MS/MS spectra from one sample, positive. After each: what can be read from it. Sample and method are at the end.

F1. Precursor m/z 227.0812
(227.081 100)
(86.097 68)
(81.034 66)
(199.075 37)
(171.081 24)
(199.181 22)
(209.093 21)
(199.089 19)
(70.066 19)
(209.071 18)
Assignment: Likely formula C13H10N2O2 ([M+H]+, ion C13H11N2O2+). RT = 12.1 min

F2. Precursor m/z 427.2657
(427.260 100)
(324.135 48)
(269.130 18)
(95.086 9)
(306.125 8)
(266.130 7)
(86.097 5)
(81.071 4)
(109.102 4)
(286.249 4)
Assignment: Small ions: 109.102 C8H13+, 95.086 C7H11+, 86.097 C5H12N+, 81.071 C6H9+. RT = 12.1 min

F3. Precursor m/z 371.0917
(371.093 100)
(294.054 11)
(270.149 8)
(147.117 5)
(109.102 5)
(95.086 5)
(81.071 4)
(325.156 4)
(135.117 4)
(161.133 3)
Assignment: Small ions: 161.133 C12H17+, 147.117 C11H15+, 135.117 C10H15+, 109.102 C8H13+, 95.086 C7H11+, 81.071 C6H9+. RT = 12.1 min

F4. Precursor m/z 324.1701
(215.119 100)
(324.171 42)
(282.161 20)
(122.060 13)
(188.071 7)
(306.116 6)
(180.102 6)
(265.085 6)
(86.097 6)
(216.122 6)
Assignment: Mass differences fit C2H2O to 282.161. Small ions: 122.060 C7H8NO+, 86.097 C5H12N+. Ranked ion formulas (unconfirmed): C19H22N3O2+ 0.31. RT = 12.1 min

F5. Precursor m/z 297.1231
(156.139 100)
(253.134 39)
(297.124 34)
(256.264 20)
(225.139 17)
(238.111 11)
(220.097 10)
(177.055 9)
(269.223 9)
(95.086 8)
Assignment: Mass differences fit CO2 to 253.134. Small ions: 156.139 C9H18NO+, 95.086 C7H11+. RT = 12.1 min

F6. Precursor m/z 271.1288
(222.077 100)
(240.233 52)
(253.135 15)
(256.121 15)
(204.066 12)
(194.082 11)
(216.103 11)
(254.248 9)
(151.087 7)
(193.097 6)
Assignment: Best ion formula, uncertain: C12H19N2O5+. RT = 12.1 min.
Peak formulas, by exact mass: m/z 151.087 C8H11N2O+; m/z 194.082 C10H12NO3+; m/z 204.066 C11H10NO3+; m/z 222.077 C11H12NO4+

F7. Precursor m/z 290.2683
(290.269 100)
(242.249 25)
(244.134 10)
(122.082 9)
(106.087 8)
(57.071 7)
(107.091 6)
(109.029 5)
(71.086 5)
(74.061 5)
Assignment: Best ion formula, uncertain: C16H36NO3+. RT = 12.1 min.
Peak formulas, by exact mass: m/z 57.071 C4H9+; m/z 71.086 C5H11+; m/z 74.061 C3H8NO+; m/z 106.087 C4H12NO2+; m/z 122.082 C4H12NO3+; m/z 242.249 C15H32NO+; m/z 290.269 C16H36NO3+ (precursor)

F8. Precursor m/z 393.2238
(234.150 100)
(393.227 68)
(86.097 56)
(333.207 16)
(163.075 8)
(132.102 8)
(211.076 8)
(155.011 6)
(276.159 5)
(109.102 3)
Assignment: Small ions: 132.102 C6H14NO2+, 86.097 C5H12N+. Ranked ion formulas (unconfirmed): C17H33N2O8+ 0.08. RT = 12.1 min

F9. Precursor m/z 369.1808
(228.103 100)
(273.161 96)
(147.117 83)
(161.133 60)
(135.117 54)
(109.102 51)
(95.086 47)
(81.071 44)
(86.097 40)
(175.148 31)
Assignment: Ranked ion formulas (unconfirmed): C21H25N2O4+ 0.80. The first would be C21H24N2O4 as [M+H]+. Under C21H25N2O4+: fragments: 273.161 C16H21N2O2+, 228.103 C14H14NO2+, 175.148 C13H19+, 161.133 C12H17+, 147.117 C11H15+, 135.117 C10H15+, 109.102 C8H13+, 95.086 C7H11+, 86.097 C5H12N+, 81.071 C6H9+. RT = 12.1 min

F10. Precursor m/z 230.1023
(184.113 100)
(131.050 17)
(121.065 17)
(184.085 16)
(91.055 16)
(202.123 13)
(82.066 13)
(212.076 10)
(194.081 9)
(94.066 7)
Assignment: Composition C10H16NO5+; not identified further. This scan alone may not settle the call. RT = 12.1 min

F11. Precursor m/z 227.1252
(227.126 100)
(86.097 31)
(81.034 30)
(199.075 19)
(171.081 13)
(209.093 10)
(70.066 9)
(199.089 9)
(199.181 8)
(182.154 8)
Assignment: Unassigned. RT = 12.1 min

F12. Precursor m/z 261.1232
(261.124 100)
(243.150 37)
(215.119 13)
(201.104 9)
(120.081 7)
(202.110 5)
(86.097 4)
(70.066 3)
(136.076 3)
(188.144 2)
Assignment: Likely formula C14H16N2O3 ([M+H]+, ion C14H17N2O3+). RT = 12.1 min

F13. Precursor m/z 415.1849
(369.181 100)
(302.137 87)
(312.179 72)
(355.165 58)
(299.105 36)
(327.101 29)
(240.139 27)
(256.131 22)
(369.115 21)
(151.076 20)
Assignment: Mass differences fit CH2O2 to 369.181, C2H4O2 to 355.165. RT = 12.1 min

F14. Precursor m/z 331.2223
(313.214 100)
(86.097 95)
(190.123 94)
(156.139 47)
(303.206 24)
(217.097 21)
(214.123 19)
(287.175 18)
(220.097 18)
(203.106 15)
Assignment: Best ion formula, uncertain: C16H31N2O5+. The call may need more than this one scan. RT = 12.1 min.
Peak formulas, by exact mass: m/z 86.097 C5H12N+; m/z 156.139 C9H18NO+; m/z 214.123 C14H16NO+; m/z 313.214 C16H29N2O4+

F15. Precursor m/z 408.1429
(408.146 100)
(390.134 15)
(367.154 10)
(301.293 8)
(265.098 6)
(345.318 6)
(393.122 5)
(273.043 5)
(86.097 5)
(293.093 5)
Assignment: Mass differences fit H2O to 390.134. Small ions: 86.097 C5H12N+. RT = 12.1 min

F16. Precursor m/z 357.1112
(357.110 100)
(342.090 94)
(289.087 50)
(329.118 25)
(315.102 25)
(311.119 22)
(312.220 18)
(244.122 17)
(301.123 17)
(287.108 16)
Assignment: Mass differences fit CO to 329.118, C2H2O to 315.102. Ranked ion formulas (unconfirmed): C18H18ClN4O2+ 0.63. The first would be C18H17ClN4O2 as [M+H]+. Under C18H18ClN4O2+: main product ions: 329.118 C17H18ClN4O+, 315.102 C16H16ClN4O+, 301.123 C16H18ClN4+, 289.087 C14H14ClN4O+, 287.108 C15H16ClN4+. RT = 12.1 min

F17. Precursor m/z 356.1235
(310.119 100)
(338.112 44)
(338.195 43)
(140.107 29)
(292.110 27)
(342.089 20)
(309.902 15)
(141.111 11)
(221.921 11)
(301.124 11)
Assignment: Mass differences fit CH2O2 to 310.119, CH2O2 + H2O to 292.110. Small ions: 140.107 C8H14NO+. RT = 12.1 min

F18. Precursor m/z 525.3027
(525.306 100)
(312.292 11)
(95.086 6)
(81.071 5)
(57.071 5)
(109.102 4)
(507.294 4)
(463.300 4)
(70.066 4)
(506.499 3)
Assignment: Mass differences fit H2O to 507.294. Small ions: 109.102 C8H13+, 95.086 C7H11+, 81.071 C6H9+, 57.071 C4H9+. Ranked ion formulas (unconfirmed): C23H45N2O11+ 0.26. RT = 12.1 min

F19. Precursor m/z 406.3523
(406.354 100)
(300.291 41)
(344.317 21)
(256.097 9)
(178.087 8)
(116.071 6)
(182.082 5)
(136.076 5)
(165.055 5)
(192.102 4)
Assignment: Ranked ion formulas (unconfirmed): C22H48NO5+ 0.66. Under C22H48NO5+: fragments: 344.317 C20H42NO3+, 300.291 C18H38NO2+. RT = 12.1 min

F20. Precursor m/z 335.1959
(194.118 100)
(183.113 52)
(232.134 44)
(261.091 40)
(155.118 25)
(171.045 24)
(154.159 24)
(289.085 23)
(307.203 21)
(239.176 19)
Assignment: Mass differences fit CO to 307.203. Ranked ion formulas (unconfirmed): C18H27N2O4+ 0.76. The first would be C18H26N2O4 as [M+H]+. Under C18H27N2O4+: fragments: 307.203 C17H27N2O3+, 239.176 C13H23N2O2+, 232.134 C14H18NO2+, 194.118 C11H16NO2+, 183.113 C9H15N2O2+, 171.045 C11H7O2+, 155.118 C8H15N2O+, 154.159 C10H20N+. RT = 12.1 min

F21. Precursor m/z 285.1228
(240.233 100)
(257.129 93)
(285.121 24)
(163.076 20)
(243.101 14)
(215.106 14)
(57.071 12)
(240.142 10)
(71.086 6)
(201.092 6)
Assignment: Best ion formula, uncertain: C16H17N2O3+. RT = 12.1 min

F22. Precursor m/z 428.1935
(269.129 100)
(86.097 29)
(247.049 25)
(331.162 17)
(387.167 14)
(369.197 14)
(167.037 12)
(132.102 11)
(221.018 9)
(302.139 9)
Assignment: Small ions: 132.102 C6H14NO2+, 86.097 C5H12N+. RT = 12.1 min

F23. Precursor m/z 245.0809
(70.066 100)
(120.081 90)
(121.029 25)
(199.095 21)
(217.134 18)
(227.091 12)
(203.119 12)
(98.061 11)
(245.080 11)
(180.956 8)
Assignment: Small ions: 98.061 C5H8NO+, 70.066 C4H8N+. RT = 12.1 min

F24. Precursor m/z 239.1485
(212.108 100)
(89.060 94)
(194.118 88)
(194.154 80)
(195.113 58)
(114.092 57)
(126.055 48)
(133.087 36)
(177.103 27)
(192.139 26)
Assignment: Small ions: 133.087 C6H13O3+, 114.092 C6H12NO+, 89.060 C4H9O2+. RT = 12.0 min

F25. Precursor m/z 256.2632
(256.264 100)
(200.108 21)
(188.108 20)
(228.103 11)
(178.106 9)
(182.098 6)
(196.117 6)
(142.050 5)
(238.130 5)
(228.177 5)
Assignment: Best ion formula, uncertain: C16H34NO+. The call may need more than this one scan. RT = 12.1 min

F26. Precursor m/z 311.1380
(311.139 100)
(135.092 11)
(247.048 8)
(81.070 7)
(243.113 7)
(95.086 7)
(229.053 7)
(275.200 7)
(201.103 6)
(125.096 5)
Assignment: Small ions: 135.092 C8H11N2+, 125.096 C8H13O+, 95.086 C7H11+, 81.070 C6H9+. RT = 12.1 min

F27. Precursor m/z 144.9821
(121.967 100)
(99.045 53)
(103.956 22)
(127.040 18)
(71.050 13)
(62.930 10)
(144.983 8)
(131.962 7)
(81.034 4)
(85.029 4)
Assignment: Reads as inorganic or metal-containing ion. This scan alone may not settle the call. RT = 12.1 min

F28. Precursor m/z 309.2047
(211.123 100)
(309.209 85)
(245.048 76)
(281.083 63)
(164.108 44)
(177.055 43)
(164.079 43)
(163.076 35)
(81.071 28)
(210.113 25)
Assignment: Best ion formula, uncertain: C18H29O4+. The call may need more than this one scan. RT = 12.1 min

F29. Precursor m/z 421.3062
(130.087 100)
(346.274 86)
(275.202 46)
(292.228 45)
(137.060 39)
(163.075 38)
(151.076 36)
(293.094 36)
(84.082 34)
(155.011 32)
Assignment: Small ions: 130.087 C6H12NO2+, 84.082 C5H10N+. RT = 12.1 min

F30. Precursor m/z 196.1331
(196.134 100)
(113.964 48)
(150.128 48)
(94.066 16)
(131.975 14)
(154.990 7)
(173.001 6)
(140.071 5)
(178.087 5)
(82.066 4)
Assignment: Composition C11H18NO2+; not identified further. RT = 12.1 min

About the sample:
Source given for the study: cereal vinegar sediment (food)
Mass spectrometer: Q Exactive HF-X
Method: positive mode, HSS T3, Q Exactive HF-X
Extract: 80% methanol
Material: cereal vinegar sediment
Dataset: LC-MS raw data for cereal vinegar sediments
Keywords: cereal vinegar sediment, LC-MS
Accession: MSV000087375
